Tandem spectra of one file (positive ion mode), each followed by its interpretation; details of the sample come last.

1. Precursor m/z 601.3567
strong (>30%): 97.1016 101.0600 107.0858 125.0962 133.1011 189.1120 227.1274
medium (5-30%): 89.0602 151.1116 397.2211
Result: Candidate ion formulas, none certain: C31H53O11+, score 0.69. The first would be C31H52O11 as [M+H]+. If C31H53O11+: fragments: 397.2211 C21H33O7+, 227.1274 C12H19O4+, 189.1120 C9H17O4+, 151.1116 C10H15O+, 133.1011 C10H13+, 125.0962 C8H13O+, 107.0858 C8H11+, 101.0600 C5H9O2+, 97.1016 C7H13+, 89.0602 C4H9O2+. Retention time: 5.0 min.

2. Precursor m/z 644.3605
strong (>30%): 89.0602 [C4H9O2+] 125.0962 [C8H13O+] 189.1120 [C9H17O4+] 213.1151 [C14H15NO+•] 227.1274 [C12H19O4+]
medium (5-30%): 95.0859 [C7H11+] 97.1016 [C7H13+] 107.0859 [C8H11+] 133.0859 [C6H13O3+] 163.1116 [C11H15O+]
Result: Tentative composition C30H55NNaO12+. This ion alone may not settle the call. Confidence 0.84. Retention time: 5.0 min.

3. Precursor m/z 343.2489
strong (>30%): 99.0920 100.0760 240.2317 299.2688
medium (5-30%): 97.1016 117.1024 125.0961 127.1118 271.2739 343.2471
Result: Tentative composition C19H35O5+. A better scan would help confirm this. Much of the strong signal is not assigned to this ion. Retention time: 5.0 min.

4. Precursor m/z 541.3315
strong (>30%): 97.1016 [C7H13+] 107.0858 [C8H11+] 109.1014 [C8H13+] 125.0961 [C8H13O+] 189.1119 [C9H17O4+] 227.1274 [C12H19O4+] 369.2267 [C20H33O6+] 399.2376 [C21H35O7+] 541.3379 [C27H50NaO9+ precursor]
medium (5-30%): 89.0602 [C4H9O2+]
Result: Tentative composition C27H50NaO9+. This spectrum alone may not be enough to confirm it. Confidence 0.60. Retention time: 5.0 min.
Structure candidates for C27H50O9 [M+Na]+, most likely first: CCCCCCCCC(CC(=O)O)OC(=O)CC(CCCCCCC)OC1OC(C)C(O)C(O)C1O (in silico): 0.08; CCCCCCCC(CC(=O)OC)OC(=O)CC(CCCCCCC)OC1OC(C)C(O)C(O)C1O (in silico): 0.03; other: 0.89

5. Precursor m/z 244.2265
strong (>30%): 83.0860 [C6H11+] 95.0859 [C7H11+] 97.1015 [C7H13+] 109.1014 [C8H13+] 125.0961 [C8H13O+] 189.1118 226.2160 [C14H28NO+ (loss of H2O)] 227.2001 [C14H27O2+ (loss of NH3)] 244.2270 [C14H30NO2+ precursor]
medium (5-30%): 81.0704 [C6H9+]
Result: Tentatively N-lauroylethanolamine, CCCCCCCCCCCC(=O)NCCO or a related isomer (C14H29NO2, [M+H]+). Confidence 0.68. Retention time: 5.0 min.

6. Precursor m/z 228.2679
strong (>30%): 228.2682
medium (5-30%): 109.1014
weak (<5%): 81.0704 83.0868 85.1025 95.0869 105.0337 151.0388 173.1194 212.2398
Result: Ion formula C15H34N+; adduct and structure open. A better scan would help confirm this. Retention time: 5.0 min.

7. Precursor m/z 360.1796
strong (>30%): 91.0546 [C7H7+] 106.0501 149.0596 [C9H9O2+]
medium (5-30%): 88.0397 95.0859 [C7H11+] 105.0337 [C7H5O+] 150.0630 268.2992 321.2505
weak (<5%): 107.0857 [C8H11+]
Result: Tentative composition C20H26NO5+. A better scan would help confirm this. Confidence 0.74. Retention time: 5.1 min.

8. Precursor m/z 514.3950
strong (>30%): 89.0602 [C4H9O2+] 133.0859 [C6H13O3+]
medium (5-30%): 85.1017 [C6H13+] 87.0445 [C4H7O2+] 117.0912 [C6H13O2+] 177.1119 [C8H17O4+] 215.2003 [C13H27O2+] 259.2264 [C15H31O3+] 371.2268 [C16H35O9+] 497.3684 [C25H53O9+ (loss of NH3)]
Result: [M+NH4]+ of C25H52O9; best candidate, uncertain: CCCCCCCCCOCCOCCOCCOCCOCCOCCOCCOCCO. Likely class: Organooxygen compounds. Confidence 0.64. Retention time: 5.1 min.
Structure candidates for C25H52O9 [M+NH4]+, most likely first: CCCCCCCCCOCCOCCOCCOCCOCCOCCOCCOCCO: 0.64; other: 0.36

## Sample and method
Source given for the study: environmental samples
MS platform: Q Exactive
Run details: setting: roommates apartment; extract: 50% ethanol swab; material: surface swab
Title: MS Human Habitat Group 4
Tags: Room, floor, furniture, environment
MassIVE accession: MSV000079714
